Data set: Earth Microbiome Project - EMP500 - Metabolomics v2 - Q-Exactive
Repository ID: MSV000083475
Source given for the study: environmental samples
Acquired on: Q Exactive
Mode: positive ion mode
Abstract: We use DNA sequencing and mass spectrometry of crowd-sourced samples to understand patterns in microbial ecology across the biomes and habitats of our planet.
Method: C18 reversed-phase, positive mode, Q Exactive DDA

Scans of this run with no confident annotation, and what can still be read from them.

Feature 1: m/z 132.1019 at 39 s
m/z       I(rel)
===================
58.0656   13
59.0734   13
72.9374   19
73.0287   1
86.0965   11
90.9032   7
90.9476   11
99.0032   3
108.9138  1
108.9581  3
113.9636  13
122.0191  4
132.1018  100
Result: Composition C6H14NO2+; not identified further. Possibly formed in the source.

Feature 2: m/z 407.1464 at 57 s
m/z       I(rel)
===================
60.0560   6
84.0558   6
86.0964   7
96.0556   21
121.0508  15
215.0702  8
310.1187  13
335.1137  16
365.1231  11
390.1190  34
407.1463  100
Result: Losses from the precursor: NH3 to 390.1190. Formula candidates: C20H19N6O4+ (91% of fragment height). The first would be C20H18N6O4 as [M+H]+. Under C20H19N6O4+: fragments: 390.1190 C20H16N5O4+, 335.1137 C18H15N4O3+, 310.1187 C17H16N3O3+, 215.0702 C13H11O3+, 121.0508 C5H5N4+, 96.0556 C4H6N3+, 84.0558 C3H6N3+. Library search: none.

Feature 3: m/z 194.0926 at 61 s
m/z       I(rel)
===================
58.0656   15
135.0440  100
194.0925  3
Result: Tentative composition C9H12N3O2+.
Peak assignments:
m/z 194.0925 C9H12N3O2+ precursor
m/z 135.0440 C8H7O2+ loss of CH5N3
m/z 58.0656 C3H8N+

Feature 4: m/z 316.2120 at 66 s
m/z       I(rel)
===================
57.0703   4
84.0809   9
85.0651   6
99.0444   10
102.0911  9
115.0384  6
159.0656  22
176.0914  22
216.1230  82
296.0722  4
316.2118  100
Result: [M+H]+ of C16H29NO5; best candidate, uncertain: COC(=O)CCC(=O)OCCN1C(C)(C)CC(O)CC1(C)C.
Peak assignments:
m/z 316.2118 C16H30NO5+ precursor
m/z 216.1230 C10H18NO4+
m/z 176.0914 C7H14NO4+
m/z 159.0656 C7H11O4+
m/z 115.0384 C5H7O3+
m/z 102.0911 C5H12NO+
m/z 99.0444 C5H7O2+
m/z 85.0651 C5H9O+
m/z 84.0809 C5H10N+
m/z 57.0703 C4H9+
Structure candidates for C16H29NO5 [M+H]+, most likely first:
COC(=O)CCC(=O)OCCN1C(C)(C)CC(O)CC1(C)C 0.65
C=C(CC(=O)OC)OOCCN1C(C)(C)CC(O)CC1(C)C 0.06
COC(=O)CCC(=O)OCCN1C(C)(C)CCC(O)C1(C)C 0.03
not listed 0.26

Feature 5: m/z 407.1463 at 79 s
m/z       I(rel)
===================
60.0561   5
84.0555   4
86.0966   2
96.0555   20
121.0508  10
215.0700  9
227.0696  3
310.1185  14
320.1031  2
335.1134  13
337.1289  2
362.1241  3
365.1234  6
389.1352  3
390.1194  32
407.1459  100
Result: Losses from the precursor: NH3 to 390.1194. Formula candidates: C20H19N6O4+ (94% of fragment height). The first would be C20H18N6O4 as [M+H]+. Under C20H19N6O4+: main product ions: 390.1194 C20H16N5O4+, 389.1352 C20H17N6O3+, 365.1234 C19H17N4O4+, 362.1241 C19H16N5O3+, 337.1289 C18H17N4O3+, 335.1134 C18H15N4O3+, 320.1031 C18H14N3O3+, 310.1185 C17H16N3O3+, 227.0696 C14H11O3+, 215.0700 C13H11O3+, 121.0508 C5H5N4+, 96.0555 C4H6N3+, 84.0555 C3H6N3+. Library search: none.

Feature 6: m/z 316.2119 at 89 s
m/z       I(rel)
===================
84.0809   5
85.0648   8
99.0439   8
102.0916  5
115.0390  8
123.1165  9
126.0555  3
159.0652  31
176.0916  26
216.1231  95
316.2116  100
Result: [M+H]+ of C16H29NO5; best candidate, uncertain: COC(=O)CCC(=O)OCCN1C(C)(C)CC(O)CC1(C)C.
Peak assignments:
m/z 316.2116 C16H30NO5+ precursor
m/z 216.1231 C10H18NO4+
m/z 176.0916 C7H14NO4+
m/z 159.0652 C7H11O4+
m/z 123.1165 C9H15+
m/z 115.0390 C5H7O3+
m/z 102.0916 C5H12NO+
m/z 99.0439 C5H7O2+
m/z 85.0648 C5H9O+
m/z 84.0809 C5H10N+
Structure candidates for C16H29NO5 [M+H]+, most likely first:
COC(=O)CCC(=O)OCCN1C(C)(C)CC(O)CC1(C)C 0.66
C=C(CC(=O)OC)OOCCN1C(C)(C)CC(O)CC1(C)C 0.06
COC(=O)CCC(=O)OCCN1C(C)(C)CCC(O)C1(C)C 0.03
not listed 0.25

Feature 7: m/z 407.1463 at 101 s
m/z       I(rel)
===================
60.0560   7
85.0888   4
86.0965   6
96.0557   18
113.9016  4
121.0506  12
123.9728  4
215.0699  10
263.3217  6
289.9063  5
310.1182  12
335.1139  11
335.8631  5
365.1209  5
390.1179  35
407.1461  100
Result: Fragments with one fitting formula: 121.0506 C5H5N4+, 96.0557 C4H6N3+, 86.0965 C5H12N+. No formula scored well. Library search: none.

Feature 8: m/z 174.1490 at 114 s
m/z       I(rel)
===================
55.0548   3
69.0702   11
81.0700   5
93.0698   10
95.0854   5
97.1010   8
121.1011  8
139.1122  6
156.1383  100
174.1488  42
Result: [M+H]+ of C9H19NO2; best candidate, uncertain: 9-aminononanoic acid, NCCCCCCCCC(=O)O.
Peak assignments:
m/z 174.1488 C9H20NO2+ precursor
m/z 156.1383 C9H18NO+ loss of H2O
m/z 139.1122 C9H15O+ loss of H2O + NH3
m/z 97.1010 C7H13+ loss of C2H7NO2
m/z 95.0854 C7H11+ loss of C2H9NO2
m/z 93.0698 C7H9+ loss of C2H11NO2
m/z 81.0700 C6H9+ loss of C3H11NO2
m/z 69.0702 C5H9+
Structure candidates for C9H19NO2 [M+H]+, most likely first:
9-aminononanoic acid, NCCCCCCCCC(=O)O 0.67
not listed 0.33

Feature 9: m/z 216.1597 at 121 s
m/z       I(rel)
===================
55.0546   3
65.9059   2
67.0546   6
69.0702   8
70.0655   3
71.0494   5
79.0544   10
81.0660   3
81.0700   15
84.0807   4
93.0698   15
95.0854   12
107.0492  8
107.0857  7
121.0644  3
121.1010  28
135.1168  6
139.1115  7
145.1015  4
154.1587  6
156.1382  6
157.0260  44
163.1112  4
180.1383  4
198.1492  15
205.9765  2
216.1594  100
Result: Tentative composition C11H22NO3+.
Peak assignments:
m/z 216.1594 C11H22NO3+ precursor
m/z 198.1492 C11H20NO2+ loss of H2O
m/z 180.1383 C11H18NO+ loss of 2 H2O
m/z 163.1112 C11H15O+ loss of 2 H2O + NH3
m/z 156.1382 C9H18NO+ loss of C2H4O2
m/z 154.1587 C10H20N+ loss of CH2O3
m/z 145.1015 C11H13+ loss of H9NO3
m/z 139.1115 C9H15O+ loss of C2H7NO2
m/z 135.1168 C10H15+ loss of CH7NO3
m/z 121.0644 C8H9O+ loss of C3H13NO2
m/z 107.0857 C8H11+
m/z 107.0492 C7H7O+
m/z 95.0854 C7H11+
m/z 93.0698 C7H9+
m/z 84.0807 C5H10N+
m/z 81.0700 C6H9+
m/z 79.0544 C6H7+
m/z 71.0494 C4H7O+
m/z 70.0655 C4H8N+
m/z 69.0702 C5H9+
m/z 67.0546 C5H7+
m/z 55.0546 C4H7+

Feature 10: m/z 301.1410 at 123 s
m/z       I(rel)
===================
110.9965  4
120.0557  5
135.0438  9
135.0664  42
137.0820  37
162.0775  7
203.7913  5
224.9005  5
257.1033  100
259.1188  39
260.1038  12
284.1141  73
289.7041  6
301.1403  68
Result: Tentative composition C14H17N6O2+.
Peak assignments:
m/z 301.1403 C14H17N6O2+ precursor
m/z 284.1141 C14H14N5O2+ loss of NH3
m/z 259.1188 C13H15N4O2+ loss of CH2N2
m/z 257.1033 C13H13N4O2+ loss of CH4N2
m/z 162.0775 C7H8N5+
m/z 137.0820 C6H9N4+
m/z 135.0664 C6H7N4+
m/z 135.0438 C8H7O2+
m/z 120.0557 C6H6N3+

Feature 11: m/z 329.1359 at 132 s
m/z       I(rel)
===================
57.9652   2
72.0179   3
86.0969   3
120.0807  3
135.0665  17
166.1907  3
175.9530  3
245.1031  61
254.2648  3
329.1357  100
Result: Formula candidates: C15H17N6O3+ (58% of fragment height). The first would be C15H16N6O3 as [M+H]+. Under C15H17N6O3+: assigned ions: 245.1031 C12H13N4O2+, 135.0665 C6H7N4+, 120.0807 C8H10N+, 86.0969 C5H12N+. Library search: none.

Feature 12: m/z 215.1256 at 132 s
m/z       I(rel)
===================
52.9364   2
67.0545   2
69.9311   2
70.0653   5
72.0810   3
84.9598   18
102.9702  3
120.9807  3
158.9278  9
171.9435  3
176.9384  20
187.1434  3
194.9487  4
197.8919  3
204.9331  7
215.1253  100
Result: Likely inorganic or metal-containing ion.

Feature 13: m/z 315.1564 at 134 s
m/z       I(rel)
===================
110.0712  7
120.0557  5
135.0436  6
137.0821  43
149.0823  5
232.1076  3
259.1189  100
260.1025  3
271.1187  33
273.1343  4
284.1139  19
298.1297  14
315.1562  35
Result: Ion C15H19N6O2+, likely [M+H]+ of C15H18N6O2; structure open. Class: Benzodioxoles.
Peak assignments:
m/z 315.1562 C15H19N6O2+ precursor
m/z 298.1297 C15H16N5O2+ loss of NH3
m/z 284.1139 C14H14N5O2+ loss of CH5N
m/z 273.1343 C14H17N4O2+ loss of CH2N2
m/z 271.1187 C14H15N4O2+ loss of CH4N2
m/z 259.1189 C13H15N4O2+ loss of C2H4N2
m/z 149.0823 C7H9N4+
m/z 137.0821 C6H9N4+
m/z 135.0436 C8H7O2+
m/z 120.0557 C6H6N3+
m/z 110.0712 C5H8N3+

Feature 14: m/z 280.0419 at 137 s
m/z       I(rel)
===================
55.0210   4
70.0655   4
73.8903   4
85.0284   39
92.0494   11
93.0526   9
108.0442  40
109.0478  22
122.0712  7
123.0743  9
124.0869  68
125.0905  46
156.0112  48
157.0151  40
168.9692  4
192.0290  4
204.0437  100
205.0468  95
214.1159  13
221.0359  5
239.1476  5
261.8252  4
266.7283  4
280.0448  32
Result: Formula candidates: C8H14N3O4S2+ (71% of fragment height). The first would be C8H13N3O4S2 as [M+H]+. Under C8H14N3O4S2+: peaks explained: 205.0468 C7H13N2OS2+, 204.0437 C6H10N3O3S+, 156.0112 C6H6NO2S+, 124.0869 C6H10N3+, 122.0712 C6H8N3+, 108.0442 C6H6NO+, 92.0494 C6H6N+, 85.0284 C4H5O2+, 70.0655 C4H8N+. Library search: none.

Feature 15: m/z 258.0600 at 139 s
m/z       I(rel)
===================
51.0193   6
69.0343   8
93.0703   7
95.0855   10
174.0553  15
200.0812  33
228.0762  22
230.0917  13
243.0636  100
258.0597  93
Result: Composition C9H9N5NaO3+; not identified further. Another ion of the same compound would help confirm this.

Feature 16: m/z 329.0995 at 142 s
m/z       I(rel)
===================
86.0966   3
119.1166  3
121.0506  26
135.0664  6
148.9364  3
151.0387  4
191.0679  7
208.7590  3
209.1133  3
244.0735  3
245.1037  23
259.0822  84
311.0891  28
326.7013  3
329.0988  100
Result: Losses from the precursor: H2O to 311.0891. Formula candidates: C14H13N6O4+ (74% of fragment height). The first would be C14H12N6O4 as [M+H]+. Under C14H13N6O4+: fragments: 311.0891 C14H11N6O3+, 259.0822 C12H11N4O3+, 245.1037 C12H13N4O2+, 191.0679 C7H7N6O+, 151.0387 C8H7O3+, 135.0664 C6H7N4+, 121.0506 C5H5N4+. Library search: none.
